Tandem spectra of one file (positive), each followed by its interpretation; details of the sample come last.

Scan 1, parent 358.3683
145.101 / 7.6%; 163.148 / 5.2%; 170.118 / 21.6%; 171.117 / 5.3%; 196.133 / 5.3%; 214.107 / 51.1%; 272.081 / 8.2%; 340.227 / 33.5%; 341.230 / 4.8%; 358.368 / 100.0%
Small ions: 145.101 C11H13+. Formula: undetermined. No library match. tR 7.2 min.

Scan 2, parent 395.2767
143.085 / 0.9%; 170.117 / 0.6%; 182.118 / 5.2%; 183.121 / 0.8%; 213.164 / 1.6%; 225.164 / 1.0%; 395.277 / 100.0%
Tentative composition C21H40NaO5+. A better scan would help confirm this. tR 6.8 min.

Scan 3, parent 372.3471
83.086 / 44.4% = C6H11+; 95.086 / 48.0% = C7H11+; 97.101 / 58.8% = C7H13+; 109.101 / 39.2% = C8H13+; 129.055 / 45.8% = C6H9O3+; 147.065 / 63.1%; 178.086 / 40.3%; 196.097 / 100.0%; 200.092 / 51.4%; 354.242 / 50.5%
Tentative composition C22H46NO3+. A better scan would help confirm this. Confidence 0.90. tR 6.7 min.

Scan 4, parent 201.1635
57.070 / 17.8% = C4H9+; 81.070 / 13.4% = C6H9+; 105.070 / 16.5% = C8H9+; 119.086 / 12.6% = C9H11+; 145.101 / 30.8% = C11H13+; 148.052 / 18.1%; 157.057 / 46.8%; 159.117 / 14.7% = C12H15+; 165.091 / 16.4%; 201.164 / 100.0% = C15H21+ (precursor)
Tentative composition C15H21+. Confidence 0.76. tR 7.2 min.

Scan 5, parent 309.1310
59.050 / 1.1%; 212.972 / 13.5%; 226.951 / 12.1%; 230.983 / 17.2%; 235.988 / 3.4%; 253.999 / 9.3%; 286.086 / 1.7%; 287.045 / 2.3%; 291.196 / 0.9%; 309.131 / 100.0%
Tentative composition C14H22NaO6+. A better scan would help confirm this. tR 6.8 min.

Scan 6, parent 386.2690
170.118 / 50.7% = C9H16NO2+; 173.133 / 28.2% = C13H17+; 175.148 / 11.2% = C13H19+; 191.180 / 17.2% = C14H23+; 196.097 / 10.0% = C10H14NO3+; 196.133 / 24.6% = C11H18NO2+; 214.108 / 94.6%; 368.258 / 60.1% = C24H34NO2+; 369.262 / 10.0%; 386.269 / 100.0% = C24H36NO3+ (precursor)
Ion C24H36NO3+, likely [M+H]+ of C24H35NO3; structure open. Confidence 0.91. tR 7.1 min.

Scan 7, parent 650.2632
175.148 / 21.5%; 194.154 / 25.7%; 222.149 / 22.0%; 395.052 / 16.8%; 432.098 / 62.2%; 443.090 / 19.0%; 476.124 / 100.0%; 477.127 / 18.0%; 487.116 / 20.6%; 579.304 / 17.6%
Formula: undetermined. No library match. tR 6.7 min.

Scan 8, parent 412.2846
170.118 / 17.6% = C9H16NO2+; 182.118 / 69.5% = C10H16NO2+; 196.097 / 9.6% = C10H14NO3+; 213.164 / 14.4% = C16H21+; 214.107 / 100.0%; 225.164 / 10.3% = C17H21+; 231.174 / 9.2% = C16H23O+; 384.290 / 8.7% = C25H38NO2+; 394.274 / 29.4% = C26H36NO2+; 412.284 / 64.6% = C26H38NO3+ (precursor)
Ion formula C26H38NO3+; adduct and structure open. Confidence 0.99. tR 7.2 min.

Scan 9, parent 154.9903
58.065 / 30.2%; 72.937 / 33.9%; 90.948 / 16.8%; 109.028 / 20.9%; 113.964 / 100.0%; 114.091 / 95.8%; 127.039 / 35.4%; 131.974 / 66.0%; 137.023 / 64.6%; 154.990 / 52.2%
Likely iron adduct ion: FeC4H7N2O+. Confidence 0.93. tR 6.9 min.

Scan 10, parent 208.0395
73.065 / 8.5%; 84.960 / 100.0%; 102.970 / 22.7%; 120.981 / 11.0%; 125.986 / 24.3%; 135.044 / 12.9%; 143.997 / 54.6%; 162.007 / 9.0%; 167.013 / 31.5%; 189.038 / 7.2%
Likely calcium adduct ion: CaC7H10N3O2+. A better scan would help confirm this. Confidence 0.79. tR 6.8 min.

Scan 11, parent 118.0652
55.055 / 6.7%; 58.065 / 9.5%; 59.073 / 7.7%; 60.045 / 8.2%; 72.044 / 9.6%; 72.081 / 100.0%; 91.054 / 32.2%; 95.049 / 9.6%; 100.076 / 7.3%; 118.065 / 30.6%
Tentative composition C8H8N+. tR 6.6 min.

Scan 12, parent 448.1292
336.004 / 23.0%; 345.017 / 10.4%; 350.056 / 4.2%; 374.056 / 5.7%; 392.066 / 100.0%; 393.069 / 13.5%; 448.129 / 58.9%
Likely metal adduct ion. Confidence 0.50. tR 6.4 min.

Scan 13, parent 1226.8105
578.399 / 1.9%; 663.452 / 6.0%; 797.515 / 3.6%; 882.565 / 4.2%; 967.616 / 1.8%; 1082.694 / 7.2% = C53H93N11NaO11+; 1083.689 / 3.0%; 1154.753 / 32.2%; 1155.755 / 12.8%; 1226.811 / 100.0% = C61H109N11NaO13+ (precursor)
Likely Leucinostatin B, CCC(=O)CC(O)CC(C)CC(NC(=O)C1CC(C)CN1C(=O)C=CC(C)CC)C(=O)NC(C(=O)NC(C)(C)C(=O)NC(CC(C)C)C(=O)NC(CC(C)C)C(=O)NC(C)(C)C(=O)NC(C)(C)C(=O)NCCC(=O)NC(C)CNC)C(O)C(C)C or a close isomer (C61H109N11O13, [M+Na]+). Confidence 0.76. tR 6.5 min.
Chance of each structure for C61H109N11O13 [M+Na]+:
- Leucinostatin B, CCC(=O)CC(O)CC(C)CC(NC(=O)C1CC(C)CN1C(=O)C=CC(C)CC)C(=O)NC(C(=O)NC(C)(C)C(=O)NC(CC(C)C)C(=O)NC(CC(C)C)C(=O)NC(C)(C)C(=O)NC(C)(C)C(=O)NCCC(=O)NC(C)CNC)C(O)C(C)C 0.76
- other 0.24

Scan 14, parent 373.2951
71.086 / 17.6% = C5H11+; 81.070 / 26.4% = C6H9+; 95.086 / 25.0% = C7H11+; 109.101 / 14.1% = C8H13+; 155.143 / 19.1% = C10H19O+; 178.086 / 13.9%; 196.097 / 37.0%; 283.263 / 100.0% = C18H35O2+; 284.267 / 27.3%; 355.284 / 43.8% = C21H39O4+
Tentatively the lipid MG 18:1;O (C21H40O5, [M+H]+). Confidence 0.73. tR 7.0 min.

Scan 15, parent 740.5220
67.054 / 7.0% = C5H7+; 81.070 / 9.6% = C6H9+; 95.086 / 9.1% = C7H11+; 109.101 / 4.0% = C8H13+; 306.279 / 100.0% = C20H36NO+; 307.283 / 14.2%; 337.274 / 20.4% = C21H37O3+; 599.504 / 17.0% = C39H67O4+; 600.507 / 5.3%
Ion C41H75NO8P+, likely [M+H]+ of C41H74NO8P; structure open. Likely class: Glycerophospholipids. Confidence 0.99. tR 6.9 min.
Chance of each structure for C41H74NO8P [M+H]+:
- LNAPE 18:2/N-18:2, CCCCCC=CCC=CCCCCCCCC(=O)NCCOP(=O)(O)OCC(O)COC(=O)CCCCCCCC=CCC=CCCCCC 0.30
- other 0.70

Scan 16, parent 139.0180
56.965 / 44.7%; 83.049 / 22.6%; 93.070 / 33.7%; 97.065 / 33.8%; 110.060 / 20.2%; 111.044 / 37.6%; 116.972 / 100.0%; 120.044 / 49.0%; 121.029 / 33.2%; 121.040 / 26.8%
Likely calcium adduct ion: CaC4H7N2O+. A better scan would help confirm this. Confidence 0.77. tR 7.0 min.

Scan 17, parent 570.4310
58.065 / 57.8% = C3H8N+; 86.096 / 12.7% = C5H12N+; 112.076 / 9.5% = C6H10NO+; 129.102 / 5.9% = C6H13N2O+; 174.160 / 13.9% = C8H20N3O+; 199.180 / 11.1% = C11H23N2O+; 227.175 / 18.5% = C12H23N2O2+; 312.228 / 34.6% = C16H30N3O3+; 525.376 / 7.1% = C26H49N6O5+; 570.433 / 100.0% = C28H56N7O5+ (precursor)
Tentative composition C28H56N7O5+. Confidence 0.58. tR 6.6 min.

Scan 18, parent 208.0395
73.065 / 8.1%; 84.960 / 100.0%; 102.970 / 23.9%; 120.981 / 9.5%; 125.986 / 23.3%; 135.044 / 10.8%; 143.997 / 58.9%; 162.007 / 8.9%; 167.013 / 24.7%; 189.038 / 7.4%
Likely calcium adduct ion: CaC7H10N3O2+. A better scan would help confirm this. Confidence 0.79. tR 6.4 min.

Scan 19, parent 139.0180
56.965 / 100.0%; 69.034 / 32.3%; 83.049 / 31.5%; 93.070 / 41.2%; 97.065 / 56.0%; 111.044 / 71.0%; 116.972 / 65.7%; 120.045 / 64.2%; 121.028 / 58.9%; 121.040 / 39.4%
Likely calcium adduct ion: CaC4H7N2O+. A better scan would help confirm this. Confidence 0.77. tR 6.4 min.

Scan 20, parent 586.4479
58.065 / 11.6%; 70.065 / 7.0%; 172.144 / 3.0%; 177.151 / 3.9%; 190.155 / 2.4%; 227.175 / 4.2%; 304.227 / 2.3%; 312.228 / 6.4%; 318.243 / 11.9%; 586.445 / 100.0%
Small ions: 172.144 C8H18N3O+, 70.065 C4H8N+, 58.065 C3H8N+. Formula: undetermined. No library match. tR 6.3 min.

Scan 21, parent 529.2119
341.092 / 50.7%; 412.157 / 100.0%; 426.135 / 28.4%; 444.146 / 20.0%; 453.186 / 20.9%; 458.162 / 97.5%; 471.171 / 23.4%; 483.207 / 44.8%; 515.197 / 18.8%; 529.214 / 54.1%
Mass differences fit CH2O2 to 483.207. Ranked ion formulas (unconfirmed): C26H33N4O6S+, score 0.17. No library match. tR 6.7 min.

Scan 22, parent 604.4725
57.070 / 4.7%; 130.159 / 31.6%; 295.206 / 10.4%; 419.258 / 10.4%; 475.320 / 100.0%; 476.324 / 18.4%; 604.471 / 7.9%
Ranked ion formulas (unconfirmed): C40H62NO3+, score 0.63. Under C40H62NO3+: assigned ions: 475.320 C32H43O3+, 419.258 C28H35O3+, 295.206 C21H27O+, 130.159 C8H20N+, 57.070 C4H9+. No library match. tR 6.9 min.

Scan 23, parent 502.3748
71.086 / 40.4% = C5H11+; 89.060 / 100.0%; 121.065 / 36.8% = C8H9O+; 133.086 / 57.0%; 165.091 / 29.8% = C10H13O2+; 177.112 / 22.4%; 247.206 / 20.3% = C17H27O+; 291.232 / 20.9%; 359.206 / 50.8% = C18H31O7+; 485.348 / 36.7% = C27H49O7+
[M+NH4]+ of C27H48O7; a weak lead is CCCCCCCCCc1ccc(OCCOCCOCCOCCOCCOCCO)cc1 or something close to it. Likely class: Benzene and substituted derivatives. Confidence 0.51. tR 7.1 min.
Chance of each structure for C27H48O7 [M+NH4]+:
- CCCCCCC(C)(C)c1ccc(OCCOCCOCCOCCOCCOCCO)cc1 0.21
- CCCCCCCCCc1ccc(OCCOCCOCCOCCOCCOCCO)cc1 0.14
- other 0.65

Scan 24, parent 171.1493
55.055 / 2.4% = C4H7+; 72.044 / 29.2% = C3H6NO+; 83.086 / 7.5% = C6H11+; 84.044 / 2.4% = C4H6NO+; 89.071 / 56.8% = C3H9N2O+; 130.050 / 4.4%; 130.966 / 2.7%; 148.977 / 8.0%; 171.149 / 100.0% = C9H19N2O+ (precursor)
Tentatively 3-Cyclohexyl-1,1-dimethylurea, CN(C)C(=O)NC1CCCCC1 (C9H18N2O, [M+H]+). Confidence 0.60. tR 6.7 min.
Chance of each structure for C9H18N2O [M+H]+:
- 3-Cyclohexyl-1,1-dimethylurea, CN(C)C(=O)NC1CCCCC1 0.60
- other 0.40

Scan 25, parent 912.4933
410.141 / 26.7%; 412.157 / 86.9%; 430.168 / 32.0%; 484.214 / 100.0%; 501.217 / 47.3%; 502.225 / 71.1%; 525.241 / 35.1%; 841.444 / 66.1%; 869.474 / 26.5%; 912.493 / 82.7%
Formula: undetermined. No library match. tR 7.1 min.

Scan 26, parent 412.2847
170.118 / 16.1% = C9H16NO2+; 182.118 / 65.8% = C10H16NO2+; 196.097 / 8.9% = C10H14NO3+; 213.164 / 13.6% = C16H21+; 214.107 / 100.0%; 225.164 / 8.8% = C17H21+; 231.174 / 9.5% = C16H23O+; 384.290 / 8.9% = C25H38NO2+; 394.274 / 26.6% = C26H36NO2+; 412.284 / 59.8% = C26H38NO3+ (precursor)
Ion formula C26H38NO3+; adduct and structure open. Likely class: Prenol lipids. Confidence 0.99. tR 6.5 min.

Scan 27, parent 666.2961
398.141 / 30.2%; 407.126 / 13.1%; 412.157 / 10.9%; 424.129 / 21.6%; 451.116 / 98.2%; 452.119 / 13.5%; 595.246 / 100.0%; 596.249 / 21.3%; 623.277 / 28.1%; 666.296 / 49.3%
Formula: undetermined. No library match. tR 7.0 min.

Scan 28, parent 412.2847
170.118 / 16.6% = C9H16NO2+; 182.118 / 68.8% = C10H16NO2+; 196.097 / 10.6% = C10H14NO3+; 213.164 / 14.5% = C16H21+; 214.107 / 100.0%; 225.164 / 10.0% = C17H21+; 231.174 / 9.6% = C16H23O+; 384.290 / 9.2% = C25H38NO2+; 394.274 / 29.1% = C26H36NO2+; 412.285 / 65.6% = C26H38NO3+ (precursor)
Ion formula C26H38NO3+; adduct and structure open. Likely class: Prenol lipids. Confidence 0.99. tR 6.9 min.

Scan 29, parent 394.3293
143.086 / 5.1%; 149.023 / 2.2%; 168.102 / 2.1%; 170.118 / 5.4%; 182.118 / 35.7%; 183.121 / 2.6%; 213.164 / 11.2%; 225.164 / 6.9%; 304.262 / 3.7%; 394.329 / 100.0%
Ion formula C22H45NNaO3+; adduct and structure open. This ion alone may not settle the call. tR 6.7 min.

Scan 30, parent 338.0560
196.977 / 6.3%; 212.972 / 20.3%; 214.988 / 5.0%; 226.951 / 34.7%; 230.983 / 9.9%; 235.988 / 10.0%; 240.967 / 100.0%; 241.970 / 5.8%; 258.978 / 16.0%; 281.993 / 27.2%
Likely inorganic or metal-containing ion. Confidence 0.80. tR 6.6 min.

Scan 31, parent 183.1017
111.044 / 8.9% = C6H7O2+; 113.964 / 20.4%; 123.044 / 16.4% = C7H7O2+; 125.060 / 15.3% = C7H9O2+; 131.974 / 12.1%; 139.075 / 18.3% = C8H11O2+; 141.055 / 8.8% = C7H9O3+; 165.091 / 11.4% = C10H13O2+; 167.070 / 11.6% = C9H11O3+; 183.102 / 100.0% = C10H15O3+ (precursor)
Ion C10H15O3+, likely [M+H]+ of C10H14O3; structure open. Confidence 0.80. tR 6.7 min.
Chance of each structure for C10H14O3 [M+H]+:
- Ramulosin, CC1CC2CCCC(O)=C2C(=O)O1 0.10
- other 0.90

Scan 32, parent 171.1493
55.055 / 2.7% = C4H7+; 72.044 / 27.7% = C3H6NO+; 83.086 / 8.2% = C6H11+; 84.044 / 2.8% = C4H6NO+; 89.071 / 56.7% = C3H9N2O+; 130.050 / 5.1%; 148.977 / 5.3%; 171.149 / 100.0% = C9H19N2O+ (precursor)
Tentatively 3-Cyclohexyl-1,1-dimethylurea, CN(C)C(=O)NC1CCCCC1 (C9H18N2O, [M+H]+). Confidence 0.64. tR 7.0 min.
Chance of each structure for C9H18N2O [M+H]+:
- 3-Cyclohexyl-1,1-dimethylurea, CN(C)C(=O)NC1CCCCC1 0.64
- other 0.36

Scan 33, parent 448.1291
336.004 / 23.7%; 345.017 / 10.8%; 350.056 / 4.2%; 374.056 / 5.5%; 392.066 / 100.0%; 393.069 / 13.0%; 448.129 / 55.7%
Likely metal adduct ion. Confidence 0.50. tR 6.8 min.

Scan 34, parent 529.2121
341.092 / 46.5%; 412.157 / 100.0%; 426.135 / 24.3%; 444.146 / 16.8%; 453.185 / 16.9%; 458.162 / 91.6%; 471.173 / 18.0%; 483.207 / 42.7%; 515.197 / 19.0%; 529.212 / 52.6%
Mass differences fit CH2O2 to 483.207. Ranked ion formulas (unconfirmed): C34H29N2O4+, score 0.79. If right, neutral C34H28N2O4, [M+H]+. Under C34H29N2O4+: fragment formulas: 515.197 C33H27N2O4+, 483.207 C33H27N2O2+, 453.185 C33H25O2+, 341.092 C21H13N2O3+. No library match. tR 7.2 min.

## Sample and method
MS platform: Q Exactive
Sample metadata: extract: ethyl acetate; run type: standard; material: altertoxin II; method: C18 reverse phase, positive ESI, Q Exactive
Study: Chemical and Genetic Fungal Diversity
MassIVE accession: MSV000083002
